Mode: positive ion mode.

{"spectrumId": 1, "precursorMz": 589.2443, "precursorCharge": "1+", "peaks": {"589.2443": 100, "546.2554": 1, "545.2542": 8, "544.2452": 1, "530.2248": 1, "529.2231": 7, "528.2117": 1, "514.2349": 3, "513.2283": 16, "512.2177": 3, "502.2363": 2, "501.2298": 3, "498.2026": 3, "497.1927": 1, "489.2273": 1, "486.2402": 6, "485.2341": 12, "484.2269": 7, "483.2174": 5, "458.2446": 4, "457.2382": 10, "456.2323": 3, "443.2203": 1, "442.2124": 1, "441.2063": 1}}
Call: Mass differences fit CO2 to 545.2542, C2H4O2 to 529.2231. Formula candidates: C34H37O9+ (94% of fragment height). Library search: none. Retention 337 s.

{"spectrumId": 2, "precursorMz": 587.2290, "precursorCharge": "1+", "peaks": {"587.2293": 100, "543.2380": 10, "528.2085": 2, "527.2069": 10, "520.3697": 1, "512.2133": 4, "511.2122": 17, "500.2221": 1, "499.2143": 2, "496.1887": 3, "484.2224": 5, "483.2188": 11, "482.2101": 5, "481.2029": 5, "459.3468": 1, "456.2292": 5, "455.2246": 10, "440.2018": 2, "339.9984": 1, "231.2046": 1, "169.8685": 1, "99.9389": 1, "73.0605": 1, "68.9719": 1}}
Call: Likely formula C35H30N4O5 ([M+H]+, ion C35H31N4O5+). Class: Tetrapyrroles and derivatives. Confidence 0.73. Retention 338 s.
Peak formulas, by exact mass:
m/z 440.2018 C32H26NO+
m/z 499.2143 C32H27N4O2+ (loss of C3H4O3)
m/z 500.2221 C34H30NO3+ (loss of CHN3O2)
m/z 511.2122 C33H27N4O2+ (loss of C2H4O3)
m/z 527.2069 C33H27N4O3+ (loss of C2H4O2)
m/z 543.2380 C34H31N4O3+ (loss of CO2)
m/z 587.2293 C35H31N4O5+ precursor
Possible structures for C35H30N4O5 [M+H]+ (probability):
C=CC1=C(C)c2cc3[nH]c(c(C=CC(=O)O)c3C)c3c4nc(cc5[nH]c(cc1n2)c(C)c5C=C)C(C)=C4C(=O)C3C(=O)OC 0.44
none of these 0.56

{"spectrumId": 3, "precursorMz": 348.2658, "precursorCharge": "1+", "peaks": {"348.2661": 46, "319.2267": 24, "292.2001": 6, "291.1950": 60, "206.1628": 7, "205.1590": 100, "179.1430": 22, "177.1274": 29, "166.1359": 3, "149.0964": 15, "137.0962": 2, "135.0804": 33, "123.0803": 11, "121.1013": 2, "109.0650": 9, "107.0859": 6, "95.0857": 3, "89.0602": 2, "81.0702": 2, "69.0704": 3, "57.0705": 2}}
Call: By mass alone: 149.0964 C10H13O+, 109.0650 C7H9O+, 107.0859 C8H11+. No formula scored well. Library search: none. Retention 341 s.

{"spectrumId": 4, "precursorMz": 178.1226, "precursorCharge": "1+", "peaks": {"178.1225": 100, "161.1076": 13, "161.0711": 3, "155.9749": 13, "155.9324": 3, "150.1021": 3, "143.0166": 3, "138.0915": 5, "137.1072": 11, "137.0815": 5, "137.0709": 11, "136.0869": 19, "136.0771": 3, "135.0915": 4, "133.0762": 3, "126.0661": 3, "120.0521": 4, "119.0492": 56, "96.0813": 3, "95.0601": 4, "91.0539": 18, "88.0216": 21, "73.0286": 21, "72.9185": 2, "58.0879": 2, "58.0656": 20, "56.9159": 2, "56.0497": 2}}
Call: Ion formula C11H16NO+; adduct and structure open. Retention 343 s.

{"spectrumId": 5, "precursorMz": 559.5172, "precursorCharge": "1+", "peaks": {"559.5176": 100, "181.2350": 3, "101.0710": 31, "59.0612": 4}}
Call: [M+Na]+ of C34H68N2O2; a weak lead is N-[2-(hexadecanoylamino)ethyl]hexadecanamide, CCCCCCCCCCCCCCCC(=O)NCCNC(=O)CCCCCCCCCCCCCCC or something close to it. Class: Fatty Acyls. Another ion of the same compound would help confirm this. Confidence 0.62. Retention 344 s.
Peak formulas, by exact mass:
m/z 59.0612 C2H7N2+
m/z 101.0710 C4H9N2O+
m/z 559.5176 C34H68N2NaO2+ precursor

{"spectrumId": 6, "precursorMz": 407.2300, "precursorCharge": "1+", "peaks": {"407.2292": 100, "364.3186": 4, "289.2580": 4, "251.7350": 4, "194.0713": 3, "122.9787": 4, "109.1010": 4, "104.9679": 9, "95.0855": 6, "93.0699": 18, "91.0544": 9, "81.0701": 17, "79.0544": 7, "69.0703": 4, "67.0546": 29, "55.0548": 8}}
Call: By mass alone: 109.1010 C8H13+, 95.0855 C7H11+, 93.0699 C7H9+, 91.0544 C7H7+, 81.0701 C6H9+, 79.0544 C6H7+, 69.0703 C5H9+, 67.0546 C5H7+, 55.0548 C4H7+. Possible markers: 91.0544 (benzyl or tropylium). No formula scored well. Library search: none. Retention 345 s.

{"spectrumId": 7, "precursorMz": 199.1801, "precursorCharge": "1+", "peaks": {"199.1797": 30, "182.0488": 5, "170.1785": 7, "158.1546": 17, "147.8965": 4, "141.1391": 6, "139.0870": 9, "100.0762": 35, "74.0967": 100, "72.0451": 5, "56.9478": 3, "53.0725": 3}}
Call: Likely formula C11H22N2O ([M+H]+, ion C11H23N2O+). Confidence 0.85. Retention 346 s.
Peak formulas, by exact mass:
m/z 72.0451 C3H6NO+
m/z 74.0967 C4H12N+
m/z 100.0762 C5H10NO+ (loss of C6H13N)
m/z 141.1391 C8H17N2+ (loss of C3H6O)
m/z 158.1546 C9H20NO+ (loss of C2H3N)
m/z 199.1797 C11H23N2O+ precursor
Possible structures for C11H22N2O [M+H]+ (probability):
3-cyclohexyl-1,1-diethylurea, CCN(CC)C(=O)NC1CCCCC1 0.36
none of these 0.64

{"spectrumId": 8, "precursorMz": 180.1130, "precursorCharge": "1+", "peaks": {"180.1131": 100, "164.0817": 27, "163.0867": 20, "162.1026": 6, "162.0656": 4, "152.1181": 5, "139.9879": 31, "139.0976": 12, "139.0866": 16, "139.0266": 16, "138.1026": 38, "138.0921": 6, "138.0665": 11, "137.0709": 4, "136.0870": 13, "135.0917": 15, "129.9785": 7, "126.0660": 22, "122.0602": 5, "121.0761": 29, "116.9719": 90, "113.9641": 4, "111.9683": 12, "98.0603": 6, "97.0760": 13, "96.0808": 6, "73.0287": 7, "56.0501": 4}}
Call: Best ion formula, uncertain: C9H14N3O+. This scan alone may not settle the call. Confidence 0.79. Retention 354 s.
Peak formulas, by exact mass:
m/z 56.0501 C3H6N+
m/z 96.0808 C6H10N+ (loss of C3H4N2O)
m/z 97.0760 C5H9N2+ (loss of C4H5NO)
m/z 98.0603 C5H8NO+ (loss of C4H6N2)
m/z 121.0761 C7H9N2+ (loss of C2H5NO)
m/z 122.0602 C7H8NO+ (loss of C2H6N2)
m/z 126.0660 C5H8N3O+ (loss of C4H6)
m/z 135.0917 C8H11N2+ (loss of CH3NO)
m/z 136.0870 C7H10N3+ (loss of C2H4O)
m/z 137.0709 C7H9N2O+ (loss of C2H5N)
m/z 138.0665 C6H8N3O+ (loss of C3H6)
m/z 138.0921 C8H12NO+ (loss of CH2N2)
m/z 138.1026 C7H12N3+ (loss of C2H2O)
m/z 139.0866 C7H11N2O+ (loss of C2H3N)
m/z 152.1181 C8H14N3+ (loss of CO)
m/z 162.1026 C9H12N3+ (loss of H2O)
m/z 163.0867 C9H11N2O+ (loss of NH3)
m/z 164.0817 C8H10N3O+ (loss of CH4)
m/z 180.1131 C9H14N3O+ precursor

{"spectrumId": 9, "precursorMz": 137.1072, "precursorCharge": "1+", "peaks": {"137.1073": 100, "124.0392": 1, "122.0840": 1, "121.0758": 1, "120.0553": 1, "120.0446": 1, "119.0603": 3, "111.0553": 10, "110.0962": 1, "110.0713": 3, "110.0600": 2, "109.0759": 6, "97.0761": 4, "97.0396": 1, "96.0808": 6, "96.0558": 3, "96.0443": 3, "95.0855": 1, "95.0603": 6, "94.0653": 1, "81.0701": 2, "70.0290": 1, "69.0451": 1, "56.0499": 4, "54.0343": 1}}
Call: Ion formula C8H13N2+; adduct and structure open. Confidence 0.98. Retention 354 s.
Peak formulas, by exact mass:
m/z 54.0343 C3H4N+ (loss of C5H9N)
m/z 56.0499 C3H6N+ (loss of C5H7N)
m/z 69.0451 C3H5N2+ (loss of C5H8)
m/z 81.0701 C6H9+ (loss of C2H4N2)
m/z 94.0653 C6H8N+ (loss of C2H5N)
m/z 95.0603 C5H7N2+ (loss of C3H6)
m/z 95.0855 C7H11+ (loss of CH2N2)
m/z 96.0808 C6H10N+ (loss of C2H3N)
m/z 97.0761 C5H9N2+ (loss of C3H4)
m/z 109.0759 C6H9N2+ (loss of C2H4)
m/z 110.0962 C7H12N+ (loss of HCN)
m/z 121.0758 C7H9N2+ (loss of CH4)
m/z 137.1073 C8H13N2+ precursor

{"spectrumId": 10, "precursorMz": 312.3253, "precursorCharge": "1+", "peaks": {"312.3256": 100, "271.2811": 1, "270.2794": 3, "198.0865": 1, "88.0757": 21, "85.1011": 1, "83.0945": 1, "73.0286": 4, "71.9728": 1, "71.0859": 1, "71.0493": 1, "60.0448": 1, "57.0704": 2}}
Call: [M+H]+ of C20H41NO; a weak lead is N-hexadecylbutanamide, CCCCCCCCCCCCCCCCNC(=O)CCC or something close to it. Confidence 0.50. Retention 354 s.
Peak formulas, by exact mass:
m/z 57.0704 C4H9+
m/z 71.0493 C4H7O+
m/z 71.0859 C5H11+
m/z 88.0757 C4H10NO+
m/z 270.2794 C17H36NO+ (loss of C3H6)
m/z 312.3256 C20H42NO+ precursor
Possible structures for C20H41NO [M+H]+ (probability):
N-hexadecylbutanamide, CCCCCCCCCCCCCCCCNC(=O)CCC 0.35
N-hexadecyl-2-methylpropanamide, CCCCCCCCCCCCCCCCNC(=O)C(C)C 0.04
none of these 0.61

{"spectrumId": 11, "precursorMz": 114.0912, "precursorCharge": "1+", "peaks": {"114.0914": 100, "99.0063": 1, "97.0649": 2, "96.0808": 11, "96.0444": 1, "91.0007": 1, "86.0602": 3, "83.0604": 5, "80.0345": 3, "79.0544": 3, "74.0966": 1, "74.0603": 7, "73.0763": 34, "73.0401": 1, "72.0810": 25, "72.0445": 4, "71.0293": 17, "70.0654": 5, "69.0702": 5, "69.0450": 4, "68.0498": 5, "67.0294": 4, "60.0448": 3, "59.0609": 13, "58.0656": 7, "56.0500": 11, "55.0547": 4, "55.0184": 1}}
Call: Likely formula C6H11NO ([M+H]+, ion C6H12NO+). Confidence 0.77. Retention 357 s.
Peak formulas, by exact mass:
m/z 55.0547 C4H7+ (loss of C2H5NO)
m/z 56.0500 C3H6N+ (loss of C3H6O)
m/z 58.0656 C3H8N+ (loss of C3H4O)
m/z 60.0448 C2H6NO+ (loss of C4H6)
m/z 68.0498 C4H6N+ (loss of C2H6O)
m/z 69.0702 C5H9+ (loss of CH3NO)
m/z 70.0654 C4H8N+ (loss of C2H4O)
m/z 72.0445 C3H6NO+ (loss of C3H6)
m/z 72.0810 C4H10N+ (loss of C2H2O)
m/z 74.0603 C3H8NO+ (loss of C3H4)
m/z 79.0544 C6H7+ (loss of H2O + NH3)
m/z 86.0602 C4H8NO+ (loss of C2H4)
m/z 96.0808 C6H10N+ (loss of H2O)
m/z 97.0649 C6H9O+ (loss of NH3)
m/z 114.0914 C6H12NO+ precursor
Possible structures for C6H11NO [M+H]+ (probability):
Caprolactam, OC1=NCCCCC1 0.22
3-iminohexan-2-one, CCCC(=N)C(C)=O 0.07
4-iminohexan-2-one, CCC(=N)CC(C)=O 0.04
none of these 0.67

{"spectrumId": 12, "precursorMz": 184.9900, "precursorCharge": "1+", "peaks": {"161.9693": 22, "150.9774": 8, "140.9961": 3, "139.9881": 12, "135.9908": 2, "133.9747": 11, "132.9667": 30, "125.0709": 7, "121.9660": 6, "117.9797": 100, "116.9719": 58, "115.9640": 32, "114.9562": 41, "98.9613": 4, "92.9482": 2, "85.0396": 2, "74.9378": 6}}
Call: Likely inorganic or metal-containing ion. Confidence 0.80. Retention 364 s.

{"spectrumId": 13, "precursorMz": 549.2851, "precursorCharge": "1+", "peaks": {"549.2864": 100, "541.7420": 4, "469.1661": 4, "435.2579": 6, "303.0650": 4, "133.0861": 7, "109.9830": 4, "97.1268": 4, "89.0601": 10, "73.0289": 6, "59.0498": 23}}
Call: By mass alone: 133.0861 C6H13O3+, 89.0601 C4H9O2+, 73.0289 C3H5O2+, 59.0498 C3H7O+. Possible markers: 133.0861 (polyethylene glycol unit), 89.0601 (polyethylene glycol unit). Formula candidates: C28H46NaO7S+ (76% of fragment height). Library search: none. Retention 366 s.

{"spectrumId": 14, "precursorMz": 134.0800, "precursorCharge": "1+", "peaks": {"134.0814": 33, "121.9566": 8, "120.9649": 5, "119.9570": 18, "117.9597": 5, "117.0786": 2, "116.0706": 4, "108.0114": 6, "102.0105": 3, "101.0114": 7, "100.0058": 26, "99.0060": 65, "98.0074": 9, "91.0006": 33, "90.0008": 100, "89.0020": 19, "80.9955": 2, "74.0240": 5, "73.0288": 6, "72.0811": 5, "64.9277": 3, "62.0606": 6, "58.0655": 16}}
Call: Likely formula C5H11NO3 ([M+H]+, ion C5H12NO3+). Much of the strong signal is not assigned to this ion. Retention 378 s.

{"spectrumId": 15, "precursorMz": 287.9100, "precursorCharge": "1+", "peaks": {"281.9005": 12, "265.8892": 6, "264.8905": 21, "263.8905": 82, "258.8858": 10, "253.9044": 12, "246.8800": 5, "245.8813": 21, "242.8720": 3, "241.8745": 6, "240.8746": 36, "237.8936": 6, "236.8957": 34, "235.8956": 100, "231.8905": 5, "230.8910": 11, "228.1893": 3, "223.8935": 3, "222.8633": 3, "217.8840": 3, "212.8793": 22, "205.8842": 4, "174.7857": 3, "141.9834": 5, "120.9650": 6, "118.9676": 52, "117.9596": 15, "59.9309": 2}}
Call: Likely inorganic or metal-containing ion. Confidence 0.80. Retention 381 s.

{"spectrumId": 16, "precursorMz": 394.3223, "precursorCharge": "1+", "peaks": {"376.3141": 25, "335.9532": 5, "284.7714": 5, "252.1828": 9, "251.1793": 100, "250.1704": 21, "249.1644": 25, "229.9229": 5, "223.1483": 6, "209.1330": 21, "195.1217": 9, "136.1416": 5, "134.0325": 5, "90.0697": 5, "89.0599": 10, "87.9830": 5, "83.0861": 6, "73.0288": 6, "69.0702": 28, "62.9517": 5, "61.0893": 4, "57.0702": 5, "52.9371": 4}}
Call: By mass alone: 89.0599 C4H9O2+, 83.0861 C6H11+, 73.0288 C3H5O2+, 69.0702 C5H9+. Formula candidates: C26H40N3+ (53% of fragment height). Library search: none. Retention 385 s.

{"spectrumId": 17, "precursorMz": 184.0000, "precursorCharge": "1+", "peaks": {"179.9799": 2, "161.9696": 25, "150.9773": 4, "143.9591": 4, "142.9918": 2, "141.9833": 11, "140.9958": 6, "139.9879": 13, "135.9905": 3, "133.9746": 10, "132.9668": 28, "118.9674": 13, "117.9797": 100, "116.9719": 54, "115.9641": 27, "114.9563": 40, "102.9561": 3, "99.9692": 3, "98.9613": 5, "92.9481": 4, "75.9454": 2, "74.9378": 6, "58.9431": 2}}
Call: Likely inorganic or metal-containing ion. Confidence 0.80. Retention 386 s.

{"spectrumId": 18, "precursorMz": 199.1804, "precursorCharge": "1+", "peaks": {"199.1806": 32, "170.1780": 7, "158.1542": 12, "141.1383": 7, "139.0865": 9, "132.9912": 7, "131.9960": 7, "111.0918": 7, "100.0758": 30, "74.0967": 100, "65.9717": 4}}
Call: Likely formula C11H22N2O ([M+H]+, ion C11H23N2O+). Confidence 0.85. Retention 388 s.
Peak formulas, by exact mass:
m/z 74.0967 C4H12N+
m/z 100.0758 C5H10NO+ (loss of C6H13N)
m/z 111.0918 C6H11N2+ (loss of C5H12O)
m/z 141.1383 C8H17N2+ (loss of C3H6O)
m/z 158.1542 C9H20NO+ (loss of C2H3N)
m/z 199.1806 C11H23N2O+ precursor
Possible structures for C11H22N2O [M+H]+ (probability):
3-cyclohexyl-1,1-diethylurea, CCN(CC)C(=O)NC1CCCCC1 0.36
none of these 0.64

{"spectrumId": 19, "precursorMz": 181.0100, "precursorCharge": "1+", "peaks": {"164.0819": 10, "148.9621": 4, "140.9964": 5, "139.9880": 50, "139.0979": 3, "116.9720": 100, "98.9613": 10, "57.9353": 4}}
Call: Likely inorganic or metal-containing ion. This scan alone may not settle the call. Confidence 0.78. Retention 390 s.

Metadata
Source given for the study: environmental samples
Instrument: Q Exactive
Preparation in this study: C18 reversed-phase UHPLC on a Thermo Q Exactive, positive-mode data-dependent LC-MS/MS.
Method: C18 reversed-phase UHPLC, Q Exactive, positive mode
Study: EMP 500 Metabolomics
